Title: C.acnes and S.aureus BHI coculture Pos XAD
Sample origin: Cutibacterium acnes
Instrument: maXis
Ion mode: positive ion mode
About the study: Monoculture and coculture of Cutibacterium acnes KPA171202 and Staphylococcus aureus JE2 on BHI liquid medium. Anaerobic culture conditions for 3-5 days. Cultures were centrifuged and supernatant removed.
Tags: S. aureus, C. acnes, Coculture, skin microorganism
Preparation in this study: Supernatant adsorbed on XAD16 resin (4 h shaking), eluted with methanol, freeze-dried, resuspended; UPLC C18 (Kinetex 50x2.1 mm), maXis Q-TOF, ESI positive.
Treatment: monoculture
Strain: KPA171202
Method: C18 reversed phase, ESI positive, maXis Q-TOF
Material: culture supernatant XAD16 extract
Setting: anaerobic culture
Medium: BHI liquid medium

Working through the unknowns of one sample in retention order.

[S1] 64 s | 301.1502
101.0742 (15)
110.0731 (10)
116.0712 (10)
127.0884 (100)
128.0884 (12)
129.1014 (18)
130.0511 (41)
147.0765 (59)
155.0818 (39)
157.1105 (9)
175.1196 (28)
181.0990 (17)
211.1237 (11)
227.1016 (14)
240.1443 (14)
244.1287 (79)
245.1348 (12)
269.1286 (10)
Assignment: Likely formula C12H20N4O5 ([M+H]+, ion C12H21N4O5+). Class: Polypeptides. Confidence 0.95.
Chance of each structure for C12H20N4O5 [M+H]+: 49% Gly-Pro-Gln, NCC(=O)N1CCCC1C(=O)NC(CCC(N)=O)C(=O)O; 51% not listed

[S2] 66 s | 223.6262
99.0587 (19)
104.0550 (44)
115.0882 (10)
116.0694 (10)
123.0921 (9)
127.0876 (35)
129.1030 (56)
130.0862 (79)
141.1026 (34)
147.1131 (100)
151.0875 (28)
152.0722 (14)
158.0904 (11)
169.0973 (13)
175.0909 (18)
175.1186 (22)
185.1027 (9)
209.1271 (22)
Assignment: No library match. No formula scored well.

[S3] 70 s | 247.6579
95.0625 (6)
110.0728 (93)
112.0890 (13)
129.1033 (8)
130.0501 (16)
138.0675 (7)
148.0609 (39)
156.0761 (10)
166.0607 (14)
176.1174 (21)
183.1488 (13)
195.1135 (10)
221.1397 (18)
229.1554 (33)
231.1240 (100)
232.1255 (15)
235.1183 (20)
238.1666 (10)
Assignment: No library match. No formula scored well.

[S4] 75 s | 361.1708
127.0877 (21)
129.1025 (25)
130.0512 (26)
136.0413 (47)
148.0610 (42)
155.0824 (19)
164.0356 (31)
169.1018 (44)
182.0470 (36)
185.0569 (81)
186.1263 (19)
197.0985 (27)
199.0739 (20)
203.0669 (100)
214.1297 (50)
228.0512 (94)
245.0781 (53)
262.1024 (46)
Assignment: Fragment formulas: 262.1024 C9H16N3O6+, 186.1263 C13H16N+, 129.1025 C6H13N2O+. Ion formula probably C14H25N4O7+. Confidence 0.86.

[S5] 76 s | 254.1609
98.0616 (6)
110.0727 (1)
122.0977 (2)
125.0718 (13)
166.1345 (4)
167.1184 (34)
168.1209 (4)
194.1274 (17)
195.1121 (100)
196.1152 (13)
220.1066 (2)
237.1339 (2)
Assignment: Tentatively Verpacamide A, NC(N)=NCCCC1NC(=O)C2CCCN2C1=O or a related isomer (C11H19N5O2, [M+H]+). Class: Carboxylic acids and derivatives. This scan alone may not settle the call. Confidence 0.62.
Chance of each structure for C11H19N5O2 [M+H]+: 62% Verpacamide A, NC(N)=NCCCC1NC(=O)C2CCCN2C1=O; 38% not listed

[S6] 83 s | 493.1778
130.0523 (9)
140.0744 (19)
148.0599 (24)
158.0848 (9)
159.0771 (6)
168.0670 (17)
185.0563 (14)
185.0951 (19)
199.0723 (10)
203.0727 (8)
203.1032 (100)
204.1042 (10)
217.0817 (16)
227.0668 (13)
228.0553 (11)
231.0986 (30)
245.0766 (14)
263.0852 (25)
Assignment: Likely formula C18H28N4O12 ([M+H]+, ion C18H29N4O12+). Class: Polypeptides. Confidence 0.89.
Chance of each structure for C18H28N4O12 [M+H]+: 12% CC(O)C(N)C(=O)NC(CCC(=O)O)C(=O)NC(CC(=O)O)C(=O)NC(CCC(=O)O)C(=O)O (in silico); 88% not listed

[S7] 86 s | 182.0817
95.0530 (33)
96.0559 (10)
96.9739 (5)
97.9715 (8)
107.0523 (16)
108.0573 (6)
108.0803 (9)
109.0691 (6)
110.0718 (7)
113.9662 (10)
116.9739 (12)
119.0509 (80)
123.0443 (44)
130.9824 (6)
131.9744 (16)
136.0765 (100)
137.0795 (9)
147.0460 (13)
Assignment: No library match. No formula scored well. Neutral losses: CH2O2 to 136.0765. By mass alone: 123.0443 C7H7O2+, 108.0803 C7H10N+.

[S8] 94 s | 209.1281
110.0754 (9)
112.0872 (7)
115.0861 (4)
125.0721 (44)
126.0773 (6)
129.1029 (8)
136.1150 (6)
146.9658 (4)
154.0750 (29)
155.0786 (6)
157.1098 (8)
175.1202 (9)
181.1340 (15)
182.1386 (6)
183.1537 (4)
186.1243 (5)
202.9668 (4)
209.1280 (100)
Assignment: Ion formula probably C11H17N2O2+.

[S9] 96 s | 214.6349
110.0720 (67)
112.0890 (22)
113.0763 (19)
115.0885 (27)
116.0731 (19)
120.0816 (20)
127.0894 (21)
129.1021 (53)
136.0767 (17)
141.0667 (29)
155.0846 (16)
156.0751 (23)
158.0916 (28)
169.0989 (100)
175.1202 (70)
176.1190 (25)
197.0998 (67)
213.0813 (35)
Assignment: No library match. No formula scored well.

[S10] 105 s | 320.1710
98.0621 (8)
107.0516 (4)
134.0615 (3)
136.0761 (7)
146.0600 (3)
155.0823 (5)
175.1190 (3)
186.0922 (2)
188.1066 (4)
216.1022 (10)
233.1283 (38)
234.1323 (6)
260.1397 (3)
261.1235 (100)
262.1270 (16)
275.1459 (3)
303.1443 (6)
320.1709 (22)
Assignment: Tentatively N=C(N)NCCCC1NC(=O)C(Cc2ccc(O)cc2)NC1=O or a related isomer (C15H21N5O3, [M+H]+). Confidence 0.67.
Chance of each structure for C15H21N5O3 [M+H]+: 67% N=C(N)NCCCC1NC(=O)C(Cc2ccc(O)cc2)NC1=O; 33% not listed

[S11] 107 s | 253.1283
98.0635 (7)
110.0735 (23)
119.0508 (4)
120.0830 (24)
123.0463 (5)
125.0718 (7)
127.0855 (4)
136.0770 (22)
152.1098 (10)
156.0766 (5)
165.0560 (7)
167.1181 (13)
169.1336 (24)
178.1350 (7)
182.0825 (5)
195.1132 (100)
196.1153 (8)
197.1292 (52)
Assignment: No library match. No formula scored well. By mass alone: 169.1336 C9H17N2O+, 167.1181 C9H15N2O+.

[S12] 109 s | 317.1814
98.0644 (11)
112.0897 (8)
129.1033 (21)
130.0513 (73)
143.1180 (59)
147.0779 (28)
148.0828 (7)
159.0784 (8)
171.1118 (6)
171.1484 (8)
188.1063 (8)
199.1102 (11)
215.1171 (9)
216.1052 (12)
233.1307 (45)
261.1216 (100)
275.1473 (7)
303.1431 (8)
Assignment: Likely formula C13H24N4O5 ([M+H]+, ion C13H25N4O5+).

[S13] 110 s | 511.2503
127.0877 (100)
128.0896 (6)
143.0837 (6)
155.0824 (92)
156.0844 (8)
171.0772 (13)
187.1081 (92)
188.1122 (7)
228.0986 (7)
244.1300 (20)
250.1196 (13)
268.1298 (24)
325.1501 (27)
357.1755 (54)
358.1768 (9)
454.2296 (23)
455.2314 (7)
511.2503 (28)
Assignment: Ion formula C22H35N6O8+; adduct and structure open. Class: Polypeptides. Confidence 0.98.

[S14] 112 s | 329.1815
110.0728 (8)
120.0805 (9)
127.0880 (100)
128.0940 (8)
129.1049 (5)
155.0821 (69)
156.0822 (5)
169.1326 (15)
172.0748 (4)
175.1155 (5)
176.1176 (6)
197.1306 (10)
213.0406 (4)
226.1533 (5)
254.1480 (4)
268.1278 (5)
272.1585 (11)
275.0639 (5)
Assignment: Ion formula probably C14H25N4O5+. This scan alone may not settle the call.

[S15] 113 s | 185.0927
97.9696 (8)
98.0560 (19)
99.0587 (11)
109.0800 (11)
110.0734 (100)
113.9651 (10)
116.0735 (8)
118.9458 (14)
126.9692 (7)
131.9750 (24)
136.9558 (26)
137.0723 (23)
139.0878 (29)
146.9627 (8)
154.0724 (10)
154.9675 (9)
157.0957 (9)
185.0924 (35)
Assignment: Ion formula probably C8H13N2O3+. This scan alone may not settle the call.

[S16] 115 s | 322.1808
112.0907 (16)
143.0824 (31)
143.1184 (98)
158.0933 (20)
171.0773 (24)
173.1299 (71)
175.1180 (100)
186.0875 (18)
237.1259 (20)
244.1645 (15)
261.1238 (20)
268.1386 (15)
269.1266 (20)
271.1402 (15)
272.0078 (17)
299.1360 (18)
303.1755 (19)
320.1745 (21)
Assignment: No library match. No formula scored well. By mass alone: 143.1184 C7H15N2O+.

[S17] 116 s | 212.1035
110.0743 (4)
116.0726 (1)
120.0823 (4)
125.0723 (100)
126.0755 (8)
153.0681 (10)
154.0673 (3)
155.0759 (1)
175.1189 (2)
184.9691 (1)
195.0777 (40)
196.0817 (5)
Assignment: Ion formula probably C9H14N3O3+. The call may need more than this one scan.

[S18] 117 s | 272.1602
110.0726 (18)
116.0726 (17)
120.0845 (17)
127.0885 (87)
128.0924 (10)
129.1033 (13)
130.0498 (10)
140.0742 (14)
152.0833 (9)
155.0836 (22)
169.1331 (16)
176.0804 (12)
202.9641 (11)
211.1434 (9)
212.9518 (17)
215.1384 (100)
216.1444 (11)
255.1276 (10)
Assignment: Likely formula C12H21N3O4 ([M+H]+, ion C12H22N3O4+). Some main peaks are unassigned, so the spectrum may be mixed.

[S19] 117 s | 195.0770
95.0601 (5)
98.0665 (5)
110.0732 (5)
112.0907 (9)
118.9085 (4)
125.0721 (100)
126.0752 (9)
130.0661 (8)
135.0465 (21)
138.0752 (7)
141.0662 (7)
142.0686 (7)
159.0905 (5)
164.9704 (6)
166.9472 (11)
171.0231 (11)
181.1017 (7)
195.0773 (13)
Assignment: Ion formula probably C9H11N2O3+. This scan alone may not settle the call.

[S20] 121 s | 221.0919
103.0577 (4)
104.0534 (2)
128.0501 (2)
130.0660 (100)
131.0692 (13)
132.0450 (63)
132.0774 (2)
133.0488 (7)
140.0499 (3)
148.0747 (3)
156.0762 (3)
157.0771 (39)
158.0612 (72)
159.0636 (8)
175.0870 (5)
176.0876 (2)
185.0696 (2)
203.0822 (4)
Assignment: Ion formula C11H13N2O3+; adduct and structure open. This scan alone may not settle the call.

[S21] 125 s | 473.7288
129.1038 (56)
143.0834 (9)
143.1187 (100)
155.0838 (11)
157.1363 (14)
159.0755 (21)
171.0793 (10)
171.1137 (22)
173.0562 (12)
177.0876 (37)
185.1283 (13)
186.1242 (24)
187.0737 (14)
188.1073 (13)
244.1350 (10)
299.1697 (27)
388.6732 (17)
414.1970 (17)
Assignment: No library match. No formula scored well. By mass alone: 159.0755 C6H11N2O3+.

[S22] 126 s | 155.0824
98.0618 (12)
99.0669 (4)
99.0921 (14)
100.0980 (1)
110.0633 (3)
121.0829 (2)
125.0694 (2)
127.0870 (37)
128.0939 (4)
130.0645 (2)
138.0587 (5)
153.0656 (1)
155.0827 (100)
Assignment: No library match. No formula scored well. Neutral losses: CO to 127.0870. By mass alone: 127.0870 C6H11N2O+, 99.0921 C5H11N2+.

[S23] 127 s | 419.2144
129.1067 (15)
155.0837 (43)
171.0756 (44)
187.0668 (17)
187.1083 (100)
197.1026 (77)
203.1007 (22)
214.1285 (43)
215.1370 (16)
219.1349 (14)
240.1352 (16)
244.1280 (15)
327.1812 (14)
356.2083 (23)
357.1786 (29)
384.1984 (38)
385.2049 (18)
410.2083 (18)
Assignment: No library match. No formula scored well. By mass alone: 171.0756 C7H11N2O3+.

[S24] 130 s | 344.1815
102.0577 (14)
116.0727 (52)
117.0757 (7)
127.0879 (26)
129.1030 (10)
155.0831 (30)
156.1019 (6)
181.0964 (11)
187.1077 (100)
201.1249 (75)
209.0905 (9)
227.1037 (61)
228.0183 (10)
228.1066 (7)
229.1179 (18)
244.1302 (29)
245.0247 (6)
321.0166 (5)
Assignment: Ion formula probably C15H26N3O6+. Confidence 0.87.

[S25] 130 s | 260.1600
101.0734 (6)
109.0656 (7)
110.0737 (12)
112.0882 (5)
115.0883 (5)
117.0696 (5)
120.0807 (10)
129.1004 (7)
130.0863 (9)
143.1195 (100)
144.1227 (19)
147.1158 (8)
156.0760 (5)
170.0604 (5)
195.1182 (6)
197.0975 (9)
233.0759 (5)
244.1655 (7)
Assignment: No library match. No formula scored well. By mass alone: 156.0760 C6H10N3O2+, 147.1158 C11H15+, 130.0863 C6H12NO2+.
